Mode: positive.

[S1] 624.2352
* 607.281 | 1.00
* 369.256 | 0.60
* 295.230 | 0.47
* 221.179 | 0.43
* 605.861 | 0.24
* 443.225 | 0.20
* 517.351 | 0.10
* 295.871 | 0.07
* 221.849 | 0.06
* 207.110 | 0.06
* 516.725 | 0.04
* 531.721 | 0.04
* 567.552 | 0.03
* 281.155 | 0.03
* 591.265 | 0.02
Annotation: Likely siloxane background ion. A better scan would help confirm this. Confidence 0.93. Eluted at 62.2 min.

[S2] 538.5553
* 366.409 | 1.00 "C25H52N+ (C10H20O2 lost)"
* 267.268 | 0.43 "C18H35O+"
* 239.237 | 0.41 "C16H31O+"
* 520.587 | 0.16
* 338.377 | 0.13 "C23H48N+"
* 301.059 | 0.11
* 419.852 | 0.10
* 149.045 | 0.10
* 478.865 | 0.10
* 299.062 | 0.10
* 394.442 | 0.08 "C27H56N+ (C8H16O2 lost)"
* 370.405 | 0.08 "C24H52NO+ (C11H20O lost)"
* 417.035 | 0.07
* 352.393 | 0.06 "C24H50N+ (C11H22O2 lost)"
* 95.086 | 0.06 "C7H11+"
* 123.117 | 0.06 "C9H15+"
* 283.047 | 0.05
* 322.916 | 0.05
* 109.101 | 0.05 "C8H13+"
* 183.174 | 0.04 "C12H23O+"
* 298.312 | 0.04 "C19H40NO+"
* 300.061 | 0.04
* 97.102 | 0.04
* 282.279 | 0.04
* 464.518 | 0.03
* 360.839 | 0.03
* 167.055 | 0.03
* 520.527 | 0.03
* 344.983 | 0.03
Annotation: Ion C35H72NO2+, likely [M+H]+ of C35H71NO2; structure open. Confidence 0.74. Eluted at 62.1 min.

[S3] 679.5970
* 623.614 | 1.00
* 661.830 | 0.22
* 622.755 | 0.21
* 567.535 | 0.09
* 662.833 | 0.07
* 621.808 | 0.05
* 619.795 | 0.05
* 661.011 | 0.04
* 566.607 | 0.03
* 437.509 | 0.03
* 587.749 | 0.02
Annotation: Likely inorganic or metal-containing ion. Confidence 0.65. Eluted at 62.1 min.

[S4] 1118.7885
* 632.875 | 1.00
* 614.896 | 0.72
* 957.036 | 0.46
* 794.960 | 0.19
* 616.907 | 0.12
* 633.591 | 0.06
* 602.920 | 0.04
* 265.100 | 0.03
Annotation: Ion formula C60H112NO17+; adduct and structure open. A better scan would help confirm this. Some main peaks are unassigned, so the spectrum may be mixed. Eluted at 62.2 min.

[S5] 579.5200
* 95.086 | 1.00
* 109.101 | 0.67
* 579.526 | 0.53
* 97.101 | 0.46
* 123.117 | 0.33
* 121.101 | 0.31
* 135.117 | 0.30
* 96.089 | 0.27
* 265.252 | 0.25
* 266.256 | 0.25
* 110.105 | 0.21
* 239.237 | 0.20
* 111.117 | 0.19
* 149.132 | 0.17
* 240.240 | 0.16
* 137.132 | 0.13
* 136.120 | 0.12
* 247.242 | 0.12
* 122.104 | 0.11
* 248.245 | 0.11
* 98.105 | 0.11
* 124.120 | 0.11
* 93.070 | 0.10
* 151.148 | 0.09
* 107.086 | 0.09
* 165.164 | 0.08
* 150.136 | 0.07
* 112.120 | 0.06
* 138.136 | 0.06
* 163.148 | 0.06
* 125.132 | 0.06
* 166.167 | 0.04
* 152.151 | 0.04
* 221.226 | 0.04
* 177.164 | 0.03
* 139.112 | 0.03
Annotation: Fragments with one fitting formula: 165.164 C12H21+, 163.148 C12H19+, 151.148 C11H19+, 149.132 C11H17+, 137.132 C10H17+, 135.117 C10H15+, 125.132 C9H17+, 123.117 C9H15+, 121.101 C9H13+, 111.117 C8H15+, 109.101 C8H13+, 107.086 C8H11+, 97.101 C7H13+, 95.086 C7H11+, 93.070 C7H9+. Eluted at 62.0 min.

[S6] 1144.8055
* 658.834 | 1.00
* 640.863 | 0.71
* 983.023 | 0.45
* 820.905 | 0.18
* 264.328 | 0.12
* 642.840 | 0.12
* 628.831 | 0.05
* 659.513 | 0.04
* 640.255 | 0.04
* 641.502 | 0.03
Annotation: Tentative composition C62H114NO17+. A better scan would help confirm this. Eluted at 62.0 min.

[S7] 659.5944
* 659.597 | 1.00 "precursor"
* 264.269 | 0.48
* 95.086 | 0.43 "C7H11+"
* 109.101 | 0.31 "C8H13+"
* 97.101 | 0.31 "C7H13+"
* 135.117 | 0.24 "C10H15+"
* 321.315 | 0.23 "C22H41O+"
* 121.101 | 0.21 "C9H13+"
* 265.268 | 0.21
* 123.117 | 0.17 "C9H15+"
* 111.117 | 0.15 "C8H15+"
* 149.132 | 0.12 "C11H17+"
* 282.279 | 0.10
* 292.300 | 0.10
* 247.242 | 0.09 "C18H31+"
* 107.086 | 0.09 "C8H11+"
* 137.132 | 0.07 "C10H17+"
* 93.070 | 0.07 "C7H9+"
* 303.304 | 0.07 "C22H39+"
* 252.268 | 0.06
* 151.148 | 0.06 "C11H19+"
* 163.148 | 0.05 "C12H19+"
* 293.304 | 0.04
* 283.283 | 0.04
* 165.164 | 0.04 "C12H21+"
* 153.127 | 0.03 "C10H17O+"
* 310.310 | 0.03
* 177.163 | 0.03 "C13H21+"
* 125.133 | 0.03 "C9H17+"
* 141.127 | 0.03 "C9H17O+"
* 191.180 | 0.02 "C14H23+"
* 139.112 | 0.02
* 641.642 | 0.02
* 253.271 | 0.02
* 127.112 | 0.02
* 97.065 | 0.02
Annotation: Tentative composition C43H79O4+. A better scan would help confirm this. Confidence 0.87. Eluted at 62.3 min.

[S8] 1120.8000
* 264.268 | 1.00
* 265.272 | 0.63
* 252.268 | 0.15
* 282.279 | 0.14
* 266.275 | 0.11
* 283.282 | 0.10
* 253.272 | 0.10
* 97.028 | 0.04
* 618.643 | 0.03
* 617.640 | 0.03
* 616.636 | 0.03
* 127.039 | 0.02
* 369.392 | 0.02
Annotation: [M+H-H2O]+ of C60H113NO18; a weak lead is CCCCCCCCCCCCCC=CC(O)C(COC1OC(CO)C(OC2OC(CO)C(OC3OC(CO)C(O)C(O)C3O)C(O)C2O)C(O)C1O)NC(=O)CCCCCCCCCCCCCCCCCCCCCCC or something close to it. What was isolated is the M+2 isotope of that ion. Confidence 0.51. Eluted at 62.3 min.

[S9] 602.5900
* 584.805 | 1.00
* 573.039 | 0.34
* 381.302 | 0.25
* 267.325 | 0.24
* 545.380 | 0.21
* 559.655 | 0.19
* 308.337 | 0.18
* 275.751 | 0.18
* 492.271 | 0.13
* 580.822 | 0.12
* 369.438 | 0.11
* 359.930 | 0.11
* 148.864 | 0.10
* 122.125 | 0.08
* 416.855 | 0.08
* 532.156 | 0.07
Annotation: Tentative composition C40H76NO2+. A better scan would help confirm this. Some main peaks are unassigned, so the spectrum may be mixed. Eluted at 62.2 min.

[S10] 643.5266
* 643.523 | 1.00 "precursor"
* 339.289 | 0.62 "C21H39O3+"
* 95.086 | 0.14 "C7H11+"
* 361.270 | 0.12 "C21H38NaO3+"
* 109.101 | 0.11 "C8H13+"
* 264.269 | 0.10
* 265.271 | 0.09
* 97.101 | 0.09 "C7H13+"
* 266.285 | 0.07
* 121.101 | 0.07 "C9H13+"
* 135.117 | 0.06 "C10H15+"
* 123.117 | 0.06 "C9H15+"
* 149.132 | 0.04 "C11H17+"
* 107.085 | 0.04 "C8H11+"
* 163.147 | 0.04 "C12H19+"
* 111.117 | 0.04 "C8H15+"
* 565.346 | 0.03
* 460.339 | 0.03
* 413.424 | 0.03
* 246.934 | 0.03
* 452.142 | 0.03
* 137.132 | 0.02
* 585.481 | 0.02
* 409.470 | 0.02
* 183.189 | 0.02
* 168.048 | 0.02
Annotation: Tentative composition C39H72NaO5+. Eluted at 62.2 min.

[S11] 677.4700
* 565.344 | 1.00 "C35H50O4P+ (C8H16 lost)"
* 621.406 | 0.52 "C39H58O4P+ (C4H8 lost)"
* 509.281 | 0.10 "C31H42O4P+ (C12H24 lost)"
* 439.203 | 0.06 "C26H32O4P+"
* 495.265 | 0.02
Annotation: Tentative composition C43H66O4P+. Confidence 0.52. Eluted at 62.2 min.

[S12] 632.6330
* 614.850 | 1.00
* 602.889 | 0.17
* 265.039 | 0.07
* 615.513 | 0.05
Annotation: Ion formula C42H82NO2+; adduct and structure open. A better scan would help confirm this. Some main peaks are unassigned, so the spectrum may be mixed. Eluted at 62.2 min.

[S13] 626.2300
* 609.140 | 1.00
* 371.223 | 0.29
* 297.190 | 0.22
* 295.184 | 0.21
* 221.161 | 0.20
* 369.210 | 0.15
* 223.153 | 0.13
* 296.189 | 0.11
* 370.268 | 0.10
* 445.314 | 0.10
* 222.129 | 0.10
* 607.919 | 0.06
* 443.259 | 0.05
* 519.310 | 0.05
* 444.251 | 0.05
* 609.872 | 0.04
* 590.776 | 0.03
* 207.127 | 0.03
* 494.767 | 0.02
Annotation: Likely siloxane background ion. A better scan would help confirm this. Confidence 0.93. Eluted at 62.3 min.

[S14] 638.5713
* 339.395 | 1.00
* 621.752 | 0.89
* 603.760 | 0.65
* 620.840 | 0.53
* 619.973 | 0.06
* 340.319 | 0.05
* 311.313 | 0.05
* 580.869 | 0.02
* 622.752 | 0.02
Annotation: Ion formula C39H76NO5+; adduct and structure open. A better scan would help confirm this. Some main peaks are unassigned, so the spectrum may be mixed. Eluted at 62.0 min.

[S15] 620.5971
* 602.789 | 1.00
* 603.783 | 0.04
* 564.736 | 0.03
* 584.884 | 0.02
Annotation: Likely inorganic or metal-containing ion. Confidence 0.65. Eluted at 62.2 min.

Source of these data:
Organism or sample type: Homo sapiens
Mass spectrometer: LTQ Orbitrap Velos
Material: primary human airway epithelial cells
Treatment: mock infection
Method: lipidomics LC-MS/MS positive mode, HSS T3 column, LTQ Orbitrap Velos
Time: 0 h
Title: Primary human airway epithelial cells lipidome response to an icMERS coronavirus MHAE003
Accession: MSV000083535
